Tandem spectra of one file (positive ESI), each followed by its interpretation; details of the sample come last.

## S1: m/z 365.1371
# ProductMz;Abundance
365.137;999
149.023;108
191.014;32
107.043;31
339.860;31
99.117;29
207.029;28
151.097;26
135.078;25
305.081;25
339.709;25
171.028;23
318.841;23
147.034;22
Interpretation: Low-mass fragments fit 99.117 C7H15+. Eluted at 0.5 min.

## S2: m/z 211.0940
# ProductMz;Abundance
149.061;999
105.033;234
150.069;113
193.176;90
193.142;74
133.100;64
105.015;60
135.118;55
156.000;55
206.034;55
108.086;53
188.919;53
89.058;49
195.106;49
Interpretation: Best ion formula, uncertain: C9H16NaO4+. Another ion of the same compound would help confirm this. Eluted at 0.8 min.

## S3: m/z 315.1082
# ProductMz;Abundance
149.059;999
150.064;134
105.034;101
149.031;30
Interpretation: Tentative formulas, best first: C15H15N4O4+ (65% of fragment height). Eluted at 1.5 min.

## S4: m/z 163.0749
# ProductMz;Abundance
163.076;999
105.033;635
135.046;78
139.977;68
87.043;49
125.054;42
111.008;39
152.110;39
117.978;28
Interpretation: Ion C10H11O2+, likely [M+H]+ of C10H10O2; structure open. (p = 0.84). Eluted at 1.9 min.
Fragment ions: 105.033 = C7H5O+ loss of C3H6O; 163.076 = C10H11O2+ precursor
Structure candidates for C10H10O2 [M+H]+, most likely first: 5-methylidene-4-oxatricyclo[5.2.1.02,6]dec-8-en-3-one, C=C1OC(=O)C2C3C=CC(C3)C12: 20%; 1-(7-methoxycyclohepta-1,3,4,6-tetraen-1-yl)ethanone, COC1=CC=C=CC=C1C(C)=O: 13%; Allyl benzoate, C=CCOC(=O)c1ccccc1: 12%; something else: 55%

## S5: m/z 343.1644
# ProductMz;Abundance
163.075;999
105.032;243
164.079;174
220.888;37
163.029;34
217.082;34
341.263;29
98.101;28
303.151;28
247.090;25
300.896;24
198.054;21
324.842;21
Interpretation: Tentative formulas, best first: C19H23N2O4+ (43% of fragment height). The first would be C19H22N2O4 as [M+H]+. Eluted at 1.9 min.

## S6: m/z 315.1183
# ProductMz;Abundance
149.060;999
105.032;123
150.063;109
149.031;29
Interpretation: Tentative formulas, best first: C13H19N2O7+ (82% of fragment height). Eluted at 1.9 min.

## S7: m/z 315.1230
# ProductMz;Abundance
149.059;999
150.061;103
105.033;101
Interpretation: [M+H]+ of C18H18O5; probably Diethylene glycol dibenzoate, O=C(OCCOCCOC(=O)c1ccccc1)c1ccccc1 or a near isomer. (p = 0.89). Eluted at 2.4 min.
Fragment ions: 105.033 = C7H5O+; 149.059 = C9H9O2+ loss of C9H10O3
Structure candidates for C18H18O5 [M+H]+, most likely first: Diethylene glycol dibenzoate, O=C(OCCOCCOC(=O)c1ccccc1)c1ccccc1: 42%; something else: 58%

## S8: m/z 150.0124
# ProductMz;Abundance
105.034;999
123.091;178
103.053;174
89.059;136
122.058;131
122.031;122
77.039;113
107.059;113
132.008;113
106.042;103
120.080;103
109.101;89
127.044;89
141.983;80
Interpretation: Low-mass fragments fit 77.039 C6H5+. Eluted at 2.4 min.

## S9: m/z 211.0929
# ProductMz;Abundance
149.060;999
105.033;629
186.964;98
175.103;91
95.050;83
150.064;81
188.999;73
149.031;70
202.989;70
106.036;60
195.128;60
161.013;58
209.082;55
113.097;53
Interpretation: Best ion formula, uncertain: C9H16NaO4+. The call may need more than this one scan. Eluted at 2.8 min.

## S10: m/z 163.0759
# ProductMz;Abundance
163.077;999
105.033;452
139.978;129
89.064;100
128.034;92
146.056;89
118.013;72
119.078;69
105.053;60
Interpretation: Tentative formulas, best first: C10H11O2+ (25% of fragment height). Eluted at 2.9 min.

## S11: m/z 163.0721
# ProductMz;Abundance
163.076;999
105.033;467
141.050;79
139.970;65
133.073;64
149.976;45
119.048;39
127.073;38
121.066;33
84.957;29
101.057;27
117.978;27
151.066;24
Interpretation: No annotation. Eluted at 3.0 min.

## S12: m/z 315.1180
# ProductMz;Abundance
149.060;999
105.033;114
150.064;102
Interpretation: Tentative formulas, best first: C13H19N2O7+ (73% of fragment height). Eluted at 3.0 min.

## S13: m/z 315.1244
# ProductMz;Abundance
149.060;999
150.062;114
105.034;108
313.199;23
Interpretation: [M+H]+ of C18H18O5; probably Diethylene glycol dibenzoate, O=C(OCCOCCOC(=O)c1ccccc1)c1ccccc1 or a near isomer. (p = 0.89). Eluted at 3.0 min.
Fragment ions: 105.034 = C7H5O+; 149.060 = C9H9O2+ loss of C9H10O3
Structure candidates for C18H18O5 [M+H]+, most likely first: Diethylene glycol dibenzoate, O=C(OCCOCCOC(=O)c1ccccc1)c1ccccc1: 42%; something else: 58%

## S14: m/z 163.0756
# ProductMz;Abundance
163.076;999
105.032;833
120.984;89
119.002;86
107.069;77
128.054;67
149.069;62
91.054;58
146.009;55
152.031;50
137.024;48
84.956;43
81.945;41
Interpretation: Ion formula C10H11O2+; adduct and structure open. Eluted at 3.3 min.

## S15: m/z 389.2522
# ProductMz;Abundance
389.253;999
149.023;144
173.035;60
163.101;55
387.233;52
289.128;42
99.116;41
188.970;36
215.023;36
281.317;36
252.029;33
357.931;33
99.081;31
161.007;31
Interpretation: Low-mass fragments fit 99.116 C7H15+, 99.081 C6H11O+. Eluted at 3.5 min.

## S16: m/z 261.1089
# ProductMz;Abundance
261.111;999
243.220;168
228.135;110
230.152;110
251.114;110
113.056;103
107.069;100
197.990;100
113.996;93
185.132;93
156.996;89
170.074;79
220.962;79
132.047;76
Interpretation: Best ion formula, uncertain: C13H18NaO4+. Another ion of the same compound would help confirm this. Eluted at 3.8 min.

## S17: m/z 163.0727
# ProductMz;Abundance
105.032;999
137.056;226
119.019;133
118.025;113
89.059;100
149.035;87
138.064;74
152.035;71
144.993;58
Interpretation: Low-mass fragments fit 89.059 C4H9O2+. Eluted at 3.8 min.

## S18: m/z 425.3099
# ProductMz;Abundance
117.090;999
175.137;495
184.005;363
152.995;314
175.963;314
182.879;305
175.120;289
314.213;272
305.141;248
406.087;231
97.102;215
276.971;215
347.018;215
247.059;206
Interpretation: Tentatively PPG (7), CC(O)COC(C)COC(C)COC(C)COC(C)COC(C)COC(C)CO (C21H44O8, [M+H]+). Eluted at 3.9 min.

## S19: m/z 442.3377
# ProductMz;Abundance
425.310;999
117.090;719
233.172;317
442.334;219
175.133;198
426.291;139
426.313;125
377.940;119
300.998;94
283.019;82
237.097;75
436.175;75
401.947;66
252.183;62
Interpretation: Tentatively PPG (7), CC(O)COC(C)COC(C)COC(C)COC(C)COC(C)COC(C)CO or a related isomer (C21H44O8, [M+NH4]+). (p = 0.58). Eluted at 3.9 min.
Fragment ions: 117.090 = C6H13O2+; 175.133 = C9H19O3+; 237.097 = C9H17O7+; 425.310 = C21H45O8+ loss of NH3; 442.334 = C21H48NO8+ precursor
Structure candidates for C21H44O8 [M+NH4]+, most likely first: PPG (7), CC(O)COC(C)COC(C)COC(C)COC(C)COC(C)COC(C)CO: 31%; something else: 69%

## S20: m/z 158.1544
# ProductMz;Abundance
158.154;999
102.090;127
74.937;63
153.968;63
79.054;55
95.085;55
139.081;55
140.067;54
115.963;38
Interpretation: Best ion formula, uncertain: C9H20NO+. Eluted at 4.2 min.

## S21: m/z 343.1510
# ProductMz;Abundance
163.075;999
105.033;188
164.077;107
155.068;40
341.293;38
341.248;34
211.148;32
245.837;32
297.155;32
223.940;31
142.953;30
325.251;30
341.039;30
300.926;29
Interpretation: Unknown. Eluted at 4.2 min.

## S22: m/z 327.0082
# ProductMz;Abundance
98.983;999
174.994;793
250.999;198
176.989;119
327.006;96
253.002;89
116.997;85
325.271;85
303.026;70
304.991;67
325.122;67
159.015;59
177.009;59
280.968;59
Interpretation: Ion formula C9H19Cl3O4P+; adduct and structure open. Eluted at 4.8 min.

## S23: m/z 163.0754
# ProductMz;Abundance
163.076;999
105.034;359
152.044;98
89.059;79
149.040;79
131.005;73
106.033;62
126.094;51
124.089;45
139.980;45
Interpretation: Ion C10H11O2+, likely [M+H]+ of C10H10O2; structure open. Eluted at 5.0 min.

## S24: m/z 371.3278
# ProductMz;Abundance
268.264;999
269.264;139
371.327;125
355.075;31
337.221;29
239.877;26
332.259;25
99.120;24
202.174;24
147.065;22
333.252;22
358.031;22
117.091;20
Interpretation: Tentative formulas, best first: C21H43N2O3+ (28% of fragment height). Eluted at 5.1 min.

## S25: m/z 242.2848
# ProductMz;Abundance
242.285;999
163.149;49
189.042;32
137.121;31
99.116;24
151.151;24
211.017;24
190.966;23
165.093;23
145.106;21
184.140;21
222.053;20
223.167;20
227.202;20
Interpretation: Best ion formula, uncertain: C16H36N+. Eluted at 5.3 min.

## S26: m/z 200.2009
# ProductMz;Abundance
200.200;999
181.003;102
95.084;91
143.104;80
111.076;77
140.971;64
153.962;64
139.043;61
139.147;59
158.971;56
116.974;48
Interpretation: Best ion formula, uncertain: C12H26NO+. Eluted at 5.5 min.

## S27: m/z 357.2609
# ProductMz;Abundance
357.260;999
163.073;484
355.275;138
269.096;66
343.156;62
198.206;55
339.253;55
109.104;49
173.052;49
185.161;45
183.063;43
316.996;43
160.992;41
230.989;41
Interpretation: Not annotated. Eluted at 5.5 min.

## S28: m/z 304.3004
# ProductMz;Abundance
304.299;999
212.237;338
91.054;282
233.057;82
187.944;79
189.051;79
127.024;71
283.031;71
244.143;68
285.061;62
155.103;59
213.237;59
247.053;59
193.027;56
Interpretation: Ion formula C21H38N+; adduct and structure open. Eluted at 5.6 min.

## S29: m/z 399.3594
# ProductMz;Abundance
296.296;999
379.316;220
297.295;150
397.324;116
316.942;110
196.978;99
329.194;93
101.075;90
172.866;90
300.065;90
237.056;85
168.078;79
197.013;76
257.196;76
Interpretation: Best ion formula, uncertain: C23H47N2O3+. (p = 0.69). Eluted at 5.7 min.
Fragment ions: 296.296 = C19H38NO+ loss of C4H9NO2
Structure candidates for C23H46N2O3 [M+H]+, most likely first: pendecamaine, CCCCCCCCCCCCCCCC(=O)NCCC[N+](C)(C)CC(=O)[O-]: 49%; something else: 51%

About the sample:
Acquired on: maXis
Sample metadata: run type: blank
Title: Danone fermentation study
